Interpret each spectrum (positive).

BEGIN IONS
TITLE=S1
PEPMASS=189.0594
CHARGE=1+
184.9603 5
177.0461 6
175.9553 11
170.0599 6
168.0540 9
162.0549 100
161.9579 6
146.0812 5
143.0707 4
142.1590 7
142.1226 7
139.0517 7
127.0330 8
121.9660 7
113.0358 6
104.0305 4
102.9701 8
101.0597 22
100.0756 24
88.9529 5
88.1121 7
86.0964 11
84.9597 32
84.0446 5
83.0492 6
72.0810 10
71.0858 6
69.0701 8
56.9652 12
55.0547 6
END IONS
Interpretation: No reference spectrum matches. No formula scored well. Fragments with one fitting formula: 101.0597 C5H9O2+, 83.0492 C5H7O+, 71.0858 C5H11+, 69.0701 C5H9+, 55.0547 C4H7+. Retention 85 s.

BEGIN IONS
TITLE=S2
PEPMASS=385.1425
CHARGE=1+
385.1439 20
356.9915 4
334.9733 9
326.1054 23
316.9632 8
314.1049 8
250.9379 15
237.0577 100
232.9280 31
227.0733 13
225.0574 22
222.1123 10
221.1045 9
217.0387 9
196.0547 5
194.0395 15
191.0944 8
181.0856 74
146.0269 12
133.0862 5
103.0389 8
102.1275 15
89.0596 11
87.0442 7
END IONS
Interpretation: Ion formula probably C17H25N2O6S+. Retention 85 s.
Annotated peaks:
  87.0442: C4H7O2+
  89.0596: C4H9O2+
  102.1275: C6H16N+
  103.0389: C4H7O3+
  146.0269: C5H8NO2S+
  181.0856: C10H13O3+
  194.0395: C10H10O2S+•
  222.1123: C12H16NO3+ (C5H9NO3S lost)
  225.0574: C11H13O3S+ (C6H12N2O3 lost)
  227.0733: C11H15O3S+ (C6H10N2O3 lost)
  237.0577: C12H13O3S+ (C5H12N2O3 lost)
  314.1049: C14H20NO5S+ (C3H5NO lost)
  326.1054: C15H20NO5S+ (C2H5NO lost)
  385.1439: C17H25N2O6S+ precursor

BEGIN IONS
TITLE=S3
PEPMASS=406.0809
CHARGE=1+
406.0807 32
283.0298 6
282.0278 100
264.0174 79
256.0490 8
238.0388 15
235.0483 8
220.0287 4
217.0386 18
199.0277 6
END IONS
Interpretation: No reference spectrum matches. No formula scored well. Retention 85 s.

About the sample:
Organism: Homo sapiens
Instrument: Q Exactive
Study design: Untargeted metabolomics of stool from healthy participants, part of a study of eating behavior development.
This injection: clinical group: healthy; method: C18 RP-UHPLC, Q Exactive, positive mode; extract: ethanol-water (9:1); material: stool
Study: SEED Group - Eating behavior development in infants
